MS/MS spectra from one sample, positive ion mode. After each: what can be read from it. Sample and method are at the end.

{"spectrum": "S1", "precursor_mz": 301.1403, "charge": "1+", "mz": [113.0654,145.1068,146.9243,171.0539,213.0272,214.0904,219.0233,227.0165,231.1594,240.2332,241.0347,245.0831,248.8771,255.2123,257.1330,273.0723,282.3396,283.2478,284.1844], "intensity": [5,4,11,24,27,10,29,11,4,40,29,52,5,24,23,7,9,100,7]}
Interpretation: Best ion formula, uncertain: C16H22NaO4+. A better scan would help confirm this. Some main peaks are unassigned, so the spectrum may be mixed. RT = 25.7 min

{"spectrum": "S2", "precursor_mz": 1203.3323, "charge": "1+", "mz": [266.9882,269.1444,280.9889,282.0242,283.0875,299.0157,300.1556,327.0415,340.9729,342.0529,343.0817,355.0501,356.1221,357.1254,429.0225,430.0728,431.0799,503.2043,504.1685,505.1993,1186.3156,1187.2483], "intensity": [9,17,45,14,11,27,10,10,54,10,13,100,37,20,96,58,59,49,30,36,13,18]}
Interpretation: Reads as siloxane background ion. A better scan would help confirm this. RT = 25.8 min

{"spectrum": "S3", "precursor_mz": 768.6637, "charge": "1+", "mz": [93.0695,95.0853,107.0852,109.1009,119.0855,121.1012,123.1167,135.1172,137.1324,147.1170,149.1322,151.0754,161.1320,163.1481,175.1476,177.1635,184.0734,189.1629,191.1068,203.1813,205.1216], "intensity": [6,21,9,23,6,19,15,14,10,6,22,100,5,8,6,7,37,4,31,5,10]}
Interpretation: Low-mass fragments fit 163.1481 C12H19+, 161.1320 C12H17+, 151.0754 C9H11O2+, 149.1322 C11H17+, 147.1170 C11H15+, 137.1324 C10H17+, 135.1172 C10H15+, 123.1167 C9H15+, 121.1012 C9H13+, 119.0855 C9H11+, 109.1009 C8H13+, 107.0852 C8H11+, 95.0853 C7H11+, 93.0695 C7H9+. RT = 25.9 min

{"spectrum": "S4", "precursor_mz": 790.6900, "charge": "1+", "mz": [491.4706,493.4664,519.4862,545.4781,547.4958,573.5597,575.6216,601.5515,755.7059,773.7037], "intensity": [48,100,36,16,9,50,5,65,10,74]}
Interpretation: Best ion formula, uncertain: C49H92NO6+. A better scan would help confirm this. RT = 26.1 min

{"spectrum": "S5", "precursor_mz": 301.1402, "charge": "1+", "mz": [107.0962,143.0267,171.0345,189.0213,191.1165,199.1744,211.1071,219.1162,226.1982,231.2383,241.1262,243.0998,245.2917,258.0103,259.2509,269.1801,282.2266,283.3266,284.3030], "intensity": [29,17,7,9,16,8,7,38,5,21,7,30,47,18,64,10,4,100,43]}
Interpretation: Best ion formula, uncertain: C16H22NaO4+. A better scan would help confirm this. Some main peaks are unassigned, so the spectrum may be mixed. RT = 26.1 min

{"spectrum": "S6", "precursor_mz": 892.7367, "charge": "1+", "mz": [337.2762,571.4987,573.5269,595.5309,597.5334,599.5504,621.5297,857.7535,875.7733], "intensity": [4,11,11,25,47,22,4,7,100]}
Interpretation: Best ion formula, uncertain: C57H98NO6+. A better scan would help confirm this. RT = 26.1 min

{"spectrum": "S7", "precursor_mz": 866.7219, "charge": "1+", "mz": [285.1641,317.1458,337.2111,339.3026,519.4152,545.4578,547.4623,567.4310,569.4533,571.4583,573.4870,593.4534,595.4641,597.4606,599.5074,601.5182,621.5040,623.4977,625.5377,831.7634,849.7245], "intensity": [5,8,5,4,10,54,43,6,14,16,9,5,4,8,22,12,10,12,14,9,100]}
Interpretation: Ion formula C55H96NO6+; adduct and structure open. A better scan would help confirm this. RT = 26.2 min

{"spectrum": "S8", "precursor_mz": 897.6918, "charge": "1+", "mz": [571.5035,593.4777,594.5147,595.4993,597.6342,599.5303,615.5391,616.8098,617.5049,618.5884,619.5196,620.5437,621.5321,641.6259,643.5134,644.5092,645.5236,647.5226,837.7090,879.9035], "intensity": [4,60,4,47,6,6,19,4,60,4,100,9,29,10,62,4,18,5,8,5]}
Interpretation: C57H94NaO6+; most likely C57H94O6 as [M+Na]+. No structure assigned. Likely class: Glycerolipids. A better scan would help confirm this. RT = 26.2 min.
Assigned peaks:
  m/z 571.5035 C36H68NaO3+
  m/z 593.4777 C36H65O6+
  m/z 597.6342 C43H81+
  m/z 645.5236 C44H69O3+

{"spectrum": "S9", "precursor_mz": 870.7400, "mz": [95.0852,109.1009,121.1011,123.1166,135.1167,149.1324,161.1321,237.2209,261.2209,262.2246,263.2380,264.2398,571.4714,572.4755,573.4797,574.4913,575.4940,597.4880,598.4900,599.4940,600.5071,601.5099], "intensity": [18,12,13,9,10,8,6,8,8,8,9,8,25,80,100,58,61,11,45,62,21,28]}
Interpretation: Low-mass fragments fit 161.1321 C12H17+, 149.1324 C11H17+, 135.1167 C10H15+, 123.1166 C9H15+, 121.1011 C9H13+, 109.1009 C8H13+, 95.0852 C7H11+. RT = 26.4 min

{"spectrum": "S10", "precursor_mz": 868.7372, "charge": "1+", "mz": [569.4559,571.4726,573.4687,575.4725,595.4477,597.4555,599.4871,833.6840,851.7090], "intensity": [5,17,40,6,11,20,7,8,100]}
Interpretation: C55H98NO6+; most likely C55H94O6 as [M+NH4]+. No structure assigned. Likely class: Glycerolipids. A better scan would help confirm this. RT = 26.5 min.
Assigned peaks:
  m/z 569.4559 C37H61O4+
  m/z 571.4726 C37H63O4+
  m/z 851.7090 C55H95O6+

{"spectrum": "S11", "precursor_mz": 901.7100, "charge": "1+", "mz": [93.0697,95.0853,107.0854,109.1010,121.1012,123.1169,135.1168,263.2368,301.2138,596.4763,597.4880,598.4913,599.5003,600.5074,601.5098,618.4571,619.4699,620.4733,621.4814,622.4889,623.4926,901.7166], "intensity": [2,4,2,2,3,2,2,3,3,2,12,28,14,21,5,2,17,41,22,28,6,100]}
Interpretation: Low-mass fragments fit 121.1012 C9H13+, 109.1010 C8H13+, 107.0854 C8H11+, 95.0853 C7H11+, 93.0697 C7H9+. RT = 26.5 min

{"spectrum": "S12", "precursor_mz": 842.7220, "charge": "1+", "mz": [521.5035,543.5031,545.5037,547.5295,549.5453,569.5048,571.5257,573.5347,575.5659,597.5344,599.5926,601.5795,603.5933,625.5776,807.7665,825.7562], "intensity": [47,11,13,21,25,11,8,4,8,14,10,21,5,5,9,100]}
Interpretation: Best ion formula, uncertain: C53H96NO6+. RT = 26.5 min

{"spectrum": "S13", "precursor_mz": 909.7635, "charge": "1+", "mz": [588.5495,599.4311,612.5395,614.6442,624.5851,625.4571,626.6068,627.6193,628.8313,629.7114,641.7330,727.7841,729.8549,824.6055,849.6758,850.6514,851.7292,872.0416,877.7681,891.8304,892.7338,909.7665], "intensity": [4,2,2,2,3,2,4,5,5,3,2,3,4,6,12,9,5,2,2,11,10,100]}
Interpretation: Best ion formula, uncertain: C57H101N2O6+. This ion alone may not settle the call. RT = 26.5 min

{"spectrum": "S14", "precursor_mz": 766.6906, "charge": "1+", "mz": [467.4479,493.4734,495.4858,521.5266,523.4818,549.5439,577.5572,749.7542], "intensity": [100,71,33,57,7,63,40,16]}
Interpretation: Best ion formula, uncertain: C47H92NO6+. A better scan would help confirm this. RT = 26.6 min

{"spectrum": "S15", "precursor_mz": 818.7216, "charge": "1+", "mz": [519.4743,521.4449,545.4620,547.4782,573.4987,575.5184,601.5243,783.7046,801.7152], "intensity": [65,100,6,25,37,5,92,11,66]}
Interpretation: Ion formula C51H96NO6+; adduct and structure open. RT = 26.6 min

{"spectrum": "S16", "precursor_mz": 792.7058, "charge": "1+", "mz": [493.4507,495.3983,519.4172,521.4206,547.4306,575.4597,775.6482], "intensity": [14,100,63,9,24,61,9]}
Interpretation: Best ion formula, uncertain: C49H94NO6+. A better scan would help confirm this. Some main peaks are unassigned, so the spectrum may be mixed. RT = 26.6 min

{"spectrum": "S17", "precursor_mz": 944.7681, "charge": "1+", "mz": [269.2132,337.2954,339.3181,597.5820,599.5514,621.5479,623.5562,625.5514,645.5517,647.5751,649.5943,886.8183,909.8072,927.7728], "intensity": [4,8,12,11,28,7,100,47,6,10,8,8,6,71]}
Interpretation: Best ion formula, uncertain: C61H102NO6+. RT = 26.6 min

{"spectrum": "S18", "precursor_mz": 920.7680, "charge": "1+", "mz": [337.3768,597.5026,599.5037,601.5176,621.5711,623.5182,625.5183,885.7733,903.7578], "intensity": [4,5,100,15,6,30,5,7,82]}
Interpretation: Best ion formula, uncertain: C59H102NO6+. RT = 26.7 min.
Assigned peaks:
  m/z 599.5037 C39H67O4+
  m/z 601.5176 C39H69O4+
  m/z 625.5183 C41H69O4+

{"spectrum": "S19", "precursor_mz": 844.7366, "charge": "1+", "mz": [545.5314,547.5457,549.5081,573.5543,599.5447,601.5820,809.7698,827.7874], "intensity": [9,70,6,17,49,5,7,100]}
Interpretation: Ion formula C53H98NO6+; adduct and structure open. A better scan would help confirm this. RT = 26.7 min

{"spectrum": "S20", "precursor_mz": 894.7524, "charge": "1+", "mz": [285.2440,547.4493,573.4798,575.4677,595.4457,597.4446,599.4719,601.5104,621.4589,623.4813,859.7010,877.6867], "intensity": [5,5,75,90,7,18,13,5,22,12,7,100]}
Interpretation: Ion formula C57H100NO6+; adduct and structure open. RT = 26.7 min

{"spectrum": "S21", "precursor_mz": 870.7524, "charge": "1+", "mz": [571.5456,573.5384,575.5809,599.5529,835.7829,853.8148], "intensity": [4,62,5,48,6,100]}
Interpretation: Ion formula C55H100NO6+; adduct and structure open. A better scan would help confirm this. RT = 26.7 min

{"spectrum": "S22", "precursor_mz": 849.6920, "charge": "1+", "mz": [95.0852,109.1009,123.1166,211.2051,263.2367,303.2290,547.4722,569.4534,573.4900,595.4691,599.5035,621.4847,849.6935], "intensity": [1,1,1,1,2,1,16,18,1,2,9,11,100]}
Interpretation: Best ion formula, uncertain: C53H94NaO6+. RT = 26.7 min.
Assigned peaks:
  m/z 95.0852 C7H11+
  m/z 109.1009 C8H13+
  m/z 123.1166 C9H15+
  m/z 211.2051 C14H27O+
  m/z 263.2367 C18H31O+
  m/z 303.2290 C18H32NaO2+
  m/z 547.4722 C35H63O4+
  m/z 569.4534 C35H62NaO4+
  m/z 595.4691 C37H64NaO4+
  m/z 599.5035 C39H67O4+
  m/z 621.4847 C39H66NaO4+
  m/z 849.6935 C53H94NaO6+ (precursor)

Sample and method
Sample origin: Homo sapiens
Mass spectrometer: LTQ Velos ETD
Sample metadata: clinical group: undiagnosed disease network participant (proband or relative); method: LC-MS/MS lipidomics positive mode; material: blood plasma
Dataset: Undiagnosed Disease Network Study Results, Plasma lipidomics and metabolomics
